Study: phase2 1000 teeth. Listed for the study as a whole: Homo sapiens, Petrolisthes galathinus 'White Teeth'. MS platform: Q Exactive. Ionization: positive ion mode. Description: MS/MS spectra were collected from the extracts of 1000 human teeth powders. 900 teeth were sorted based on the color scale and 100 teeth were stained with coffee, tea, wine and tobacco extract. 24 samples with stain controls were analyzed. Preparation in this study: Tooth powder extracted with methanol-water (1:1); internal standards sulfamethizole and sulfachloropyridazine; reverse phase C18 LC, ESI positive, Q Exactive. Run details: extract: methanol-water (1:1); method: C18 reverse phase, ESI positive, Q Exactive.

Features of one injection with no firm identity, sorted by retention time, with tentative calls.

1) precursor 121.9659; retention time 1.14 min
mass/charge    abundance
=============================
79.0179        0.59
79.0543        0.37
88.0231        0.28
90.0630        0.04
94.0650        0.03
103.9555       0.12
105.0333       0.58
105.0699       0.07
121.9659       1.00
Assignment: Neutral losses: H2O to 103.9555.

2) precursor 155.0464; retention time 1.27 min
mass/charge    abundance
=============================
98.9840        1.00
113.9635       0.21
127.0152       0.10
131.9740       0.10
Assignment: [M+H]+ of C4H11O4P; probably Diethyl hydrogen phosphate, CCOP(=O)(O)OCC or a near isomer. Likely class: Organic phosphoric acids and derivatives. (p = 0.80).
Assigned peaks: 98.9840 H4O4P+ loss of C4H8; 127.0152 C2H8O4P+ loss of C2H4
Candidates for C4H11O4P [M+H]+, with the chance of each: Diethyl hydrogen phosphate, CCOP(=O)(O)OCC 45%; not listed 55%

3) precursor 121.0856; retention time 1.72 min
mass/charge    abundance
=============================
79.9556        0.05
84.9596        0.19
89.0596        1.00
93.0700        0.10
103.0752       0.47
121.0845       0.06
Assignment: Tentatively 2-(2-Methoxyethoxy)ethanol, COCCOCCO (C5H12O3, [M+H]+). Likely class: Organooxygen compounds. (p = 0.69).
Assigned peaks: 89.0596 C4H9O2+ loss of CH4O; 103.0752 C5H11O2+ loss of H2O; 121.0845 C5H13O3+ precursor
Candidates for C5H12O3 [M+H]+, with the chance of each: 2-(2-Methoxyethoxy)ethanol, COCCOCCO 69%; not listed 31%

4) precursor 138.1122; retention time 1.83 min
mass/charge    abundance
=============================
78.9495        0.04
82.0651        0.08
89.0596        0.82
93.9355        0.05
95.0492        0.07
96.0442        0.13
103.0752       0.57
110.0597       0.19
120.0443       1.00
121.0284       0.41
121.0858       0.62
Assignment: Ion formula C5H16NO3+; adduct and structure open. This ion alone may not settle the call. (p = 0.98).
Assigned peaks: 89.0596 C4H9O2+ loss of CH7NO; 103.0752 C5H11O2+ loss of H2O + NH3; 121.0858 C5H13O3+ loss of NH3

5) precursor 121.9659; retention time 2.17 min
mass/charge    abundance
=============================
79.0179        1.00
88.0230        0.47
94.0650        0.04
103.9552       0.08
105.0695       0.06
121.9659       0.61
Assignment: Unassigned.

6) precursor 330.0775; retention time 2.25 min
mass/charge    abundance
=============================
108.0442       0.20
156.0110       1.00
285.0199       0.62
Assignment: Neutral losses: C2H7N to 285.0199. Fragments with one fitting formula: 108.0442 C6H6NO+. Tentative formulas, best first: C9H20N3O6S2+ (100% of fragment height); C17H16NO4S+ (93% of fragment height).

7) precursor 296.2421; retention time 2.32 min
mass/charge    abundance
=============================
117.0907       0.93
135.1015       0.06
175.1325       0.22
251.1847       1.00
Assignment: Tentatively CCOCC(C)OCC(C)OCC(C)OCC(C)O (C14H30O5, [M+NH4]+). Likely class: Organooxygen compounds. (p = 0.62).
Assigned peaks: 117.0907 C6H13O2+ loss of C8H21NO3; 135.1015 C6H15O3+ loss of C8H19NO2; 251.1847 C12H27O5+ loss of C2H7N
Candidates for C14H30O5 [M+NH4]+, with the chance of each: CCOCC(C)OCC(C)OCC(C)OCC(C)O 62%; 2-[2-[2-(2-ethoxypropoxy)propoxy]propoxy]propan-1-ol, CCOC(C)COC(C)COC(C)COC(C)CO 6%; not listed 32%

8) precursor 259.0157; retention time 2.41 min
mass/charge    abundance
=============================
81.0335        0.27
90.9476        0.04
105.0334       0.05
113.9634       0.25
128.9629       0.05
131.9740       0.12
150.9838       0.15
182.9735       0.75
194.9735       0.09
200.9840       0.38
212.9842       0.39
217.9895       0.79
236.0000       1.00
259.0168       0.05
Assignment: Likely inorganic or metal-containing ion. (p = 0.80)

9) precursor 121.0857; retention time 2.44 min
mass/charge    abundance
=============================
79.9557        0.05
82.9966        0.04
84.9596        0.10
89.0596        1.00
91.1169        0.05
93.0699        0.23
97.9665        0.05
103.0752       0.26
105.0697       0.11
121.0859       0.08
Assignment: Tentatively 2-(2-Methoxyethoxy)ethanol, COCCOCCO (C5H12O3, [M+H]+). Likely class: Organooxygen compounds. (p = 0.68).
Assigned peaks: 89.0596 C4H9O2+ loss of CH4O; 103.0752 C5H11O2+ loss of H2O; 121.0859 C5H13O3+ precursor
Candidates for C5H12O3 [M+H]+, with the chance of each: 2-(2-Methoxyethoxy)ethanol, COCCOCCO 68%; not listed 32%

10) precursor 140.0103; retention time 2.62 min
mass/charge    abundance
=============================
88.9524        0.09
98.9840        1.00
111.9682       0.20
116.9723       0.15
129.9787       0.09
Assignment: Ion C4H7KNO2+, likely [M+K]+ of C4H7NO2; structure open. This ion alone may not settle the call. (p = 0.86).
Assigned peaks: 98.9840 C2H4KO2+ loss of C2H3N

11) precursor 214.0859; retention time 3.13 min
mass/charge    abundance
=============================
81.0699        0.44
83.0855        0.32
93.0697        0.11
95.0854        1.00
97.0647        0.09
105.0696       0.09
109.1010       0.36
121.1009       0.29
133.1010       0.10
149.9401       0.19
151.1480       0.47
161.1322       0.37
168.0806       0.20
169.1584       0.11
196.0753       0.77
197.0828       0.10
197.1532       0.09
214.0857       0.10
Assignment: Ion C13H12NO2+, likely [M+H]+ of C13H11NO2; structure open.

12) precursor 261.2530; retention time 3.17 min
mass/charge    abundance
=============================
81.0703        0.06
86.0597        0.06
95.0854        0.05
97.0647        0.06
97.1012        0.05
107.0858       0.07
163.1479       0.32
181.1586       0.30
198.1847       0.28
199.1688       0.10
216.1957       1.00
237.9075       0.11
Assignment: Ion formula probably C14H33N2O2+. (p = 0.53).
Assigned peaks: 81.0703 C6H9+ loss of C8H24N2O2; 86.0597 C4H8NO+ loss of C10H25NO; 95.0854 C7H11+ loss of C7H22N2O2; 97.0647 C6H9O+ loss of C8H24N2O; 97.1012 C7H13+ loss of C7H20N2O2; 107.0858 C8H11+ loss of C6H22N2O2; 198.1847 C12H24NO+ loss of C2H9NO; 216.1957 C12H26NO2+ loss of C2H7N

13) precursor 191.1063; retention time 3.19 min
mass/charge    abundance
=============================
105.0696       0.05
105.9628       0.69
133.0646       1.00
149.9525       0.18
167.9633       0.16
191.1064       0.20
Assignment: Ion formula C12H15O2+; adduct and structure open.

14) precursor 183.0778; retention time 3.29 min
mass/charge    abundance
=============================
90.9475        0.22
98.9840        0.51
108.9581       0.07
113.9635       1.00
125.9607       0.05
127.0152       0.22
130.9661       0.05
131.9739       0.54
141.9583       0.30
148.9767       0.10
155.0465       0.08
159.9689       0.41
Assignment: Ion formula C11H12NaO+; adduct and structure open. This ion alone may not settle the call. Some main peaks are unassigned, so the spectrum may be mixed.

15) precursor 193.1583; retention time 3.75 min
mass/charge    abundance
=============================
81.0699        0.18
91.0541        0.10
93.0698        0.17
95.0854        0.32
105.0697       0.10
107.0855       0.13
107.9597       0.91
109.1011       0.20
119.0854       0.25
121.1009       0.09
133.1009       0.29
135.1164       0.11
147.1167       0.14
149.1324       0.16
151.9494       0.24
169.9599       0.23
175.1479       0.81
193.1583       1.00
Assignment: Ion formula C13H21O+; adduct and structure open. Possibly formed in the source. (p = 1.00).
Assigned peaks: 81.0699 C6H9+ loss of C7H12O; 91.0541 C7H7+ loss of C6H14O; 93.0698 C7H9+ loss of C6H12O; 95.0854 C7H11+ loss of C6H10O; 105.0697 C8H9+ loss of C5H12O; 107.0855 C8H11+ loss of C5H10O; 109.1011 C8H13+ loss of C5H8O; 119.0854 C9H11+ loss of C4H10O; 121.1009 C9H13+ loss of C4H8O; 133.1009 C10H13+ loss of C3H8O; 135.1164 C10H15+ loss of C3H6O; 147.1167 C11H15+ loss of C2H6O; 149.1324 C11H17+ loss of C2H4O; 175.1479 C13H19+ loss of H2O; 193.1583 C13H21O+ precursor

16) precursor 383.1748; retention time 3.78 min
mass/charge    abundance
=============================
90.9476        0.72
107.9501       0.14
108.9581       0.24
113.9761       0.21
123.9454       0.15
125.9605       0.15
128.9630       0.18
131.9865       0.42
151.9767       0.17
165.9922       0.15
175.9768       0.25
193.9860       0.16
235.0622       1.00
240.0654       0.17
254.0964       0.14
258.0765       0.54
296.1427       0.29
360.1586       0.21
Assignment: Likely iron adduct ion: FeC16H31N4O3+. (p = 0.77)

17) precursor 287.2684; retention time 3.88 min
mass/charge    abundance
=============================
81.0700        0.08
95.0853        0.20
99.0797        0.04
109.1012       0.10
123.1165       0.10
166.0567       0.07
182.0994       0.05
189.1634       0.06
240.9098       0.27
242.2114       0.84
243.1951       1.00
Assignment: Ion formula C16H35N2O2+; adduct and structure open. A better scan would help confirm this. Some main peaks are unassigned, so the spectrum may be mixed.

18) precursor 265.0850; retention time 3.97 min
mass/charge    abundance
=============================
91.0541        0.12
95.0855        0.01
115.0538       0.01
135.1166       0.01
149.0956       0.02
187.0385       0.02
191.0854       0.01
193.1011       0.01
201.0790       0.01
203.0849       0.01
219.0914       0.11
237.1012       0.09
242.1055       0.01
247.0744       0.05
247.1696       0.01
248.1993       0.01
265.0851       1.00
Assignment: Ion formula probably C17H13O3+.

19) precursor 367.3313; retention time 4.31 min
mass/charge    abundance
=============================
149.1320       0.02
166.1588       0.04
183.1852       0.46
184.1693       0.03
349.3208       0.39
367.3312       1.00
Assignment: Likely 1,13-diazacyclotetracosane-2,14-dione, O=C1CCCCCCCCCCNC(=O)CCCCCCCCCCN1 (C22H42N2O2, [M+H]+). (p = 0.77).
Assigned peaks: 149.1320 C11H17+; 166.1588 C11H20N+; 183.1852 C11H23N2+ loss of C11H20O2; 184.1693 C11H22NO+ loss of C11H21NO; 349.3208 C22H41N2O+ loss of H2O; 367.3312 C22H43N2O2+ precursor
Candidates for C22H42N2O2 [M+H]+, with the chance of each: 1,13-diazacyclotetracosane-2,14-dione, O=C1CCCCCCCCCCNC(=O)CCCCCCCCCCN1 77%; not listed 23%

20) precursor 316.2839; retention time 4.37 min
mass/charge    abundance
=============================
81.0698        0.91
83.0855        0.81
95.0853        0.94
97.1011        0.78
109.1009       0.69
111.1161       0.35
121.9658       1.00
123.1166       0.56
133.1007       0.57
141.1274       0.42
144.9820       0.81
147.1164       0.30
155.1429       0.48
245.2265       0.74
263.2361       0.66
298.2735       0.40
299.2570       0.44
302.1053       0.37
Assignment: Ion formula C18H38NO3+; adduct and structure open. (p = 1.00).
Assigned peaks: 81.0698 C6H9+; 83.0855 C6H11+; 95.0853 C7H11+; 97.1011 C7H13+; 109.1009 C8H13+; 111.1161 C8H15+; 123.1166 C9H15+ loss of C9H23NO3; 133.1007 C10H13+ loss of C8H25NO3; 141.1274 C9H17O+ loss of C9H21NO2; 147.1164 C11H15+ loss of C7H23NO3; 155.1429 C10H19O+ loss of C8H19NO2; 245.2265 C18H29+ loss of H9NO3; 263.2361 C18H31O+ loss of 2 H2O + NH3; 298.2735 C18H36NO2+ loss of H2O; 299.2570 C18H35O3+ loss of NH3

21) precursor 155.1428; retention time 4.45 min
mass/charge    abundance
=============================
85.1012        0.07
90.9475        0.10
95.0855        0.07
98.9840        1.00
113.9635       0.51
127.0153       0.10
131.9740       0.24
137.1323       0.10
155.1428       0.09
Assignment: Ion C10H19O+, likely [M+H]+ of C10H18O; structure open. Some main peaks are unassigned, so the spectrum may be mixed.

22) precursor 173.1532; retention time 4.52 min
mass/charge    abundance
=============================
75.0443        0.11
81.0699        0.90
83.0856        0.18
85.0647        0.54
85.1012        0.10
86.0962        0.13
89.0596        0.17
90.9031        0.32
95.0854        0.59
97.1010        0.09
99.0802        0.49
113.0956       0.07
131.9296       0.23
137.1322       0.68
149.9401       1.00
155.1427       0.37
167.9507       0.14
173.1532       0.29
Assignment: Neutral losses: H2O to 155.1427, 2 H2O to 137.1322. Fragments with one fitting formula: 155.1427 C10H19O+, 99.0802 C6H11O+, 97.1010 C7H13+, 89.0596 C4H9O2+, 85.1012 C6H13+, 85.0647 C5H9O+, 83.0856 C6H11+, 75.0443 C3H7O2+. Commonly read as 89.0596 (polyethylene glycol unit), though other structures fit.

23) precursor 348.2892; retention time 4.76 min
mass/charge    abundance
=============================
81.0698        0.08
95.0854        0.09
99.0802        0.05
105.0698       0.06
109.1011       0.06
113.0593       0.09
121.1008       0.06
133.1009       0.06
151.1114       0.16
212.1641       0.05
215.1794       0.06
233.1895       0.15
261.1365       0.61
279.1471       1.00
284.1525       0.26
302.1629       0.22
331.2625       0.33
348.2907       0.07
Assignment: Neutral losses: NH3 to 331.2625. Fragments with one fitting formula: 151.1114 C10H15O+, 133.1009 C10H13+, 121.1008 C9H13+, 109.1011 C8H13+, 105.0698 C8H9+, 99.0802 C6H11O+, 95.0854 C7H11+, 81.0698 C6H9+.

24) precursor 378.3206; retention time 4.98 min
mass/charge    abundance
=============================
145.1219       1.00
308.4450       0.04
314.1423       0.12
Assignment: Ion formula probably C20H44NO5+. (p = 0.83).
Assigned peaks: 145.1219 C8H17O2+

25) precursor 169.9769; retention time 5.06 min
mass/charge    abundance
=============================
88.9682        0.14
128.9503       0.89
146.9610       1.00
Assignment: Likely inorganic or metal-containing ion. (p = 0.80)
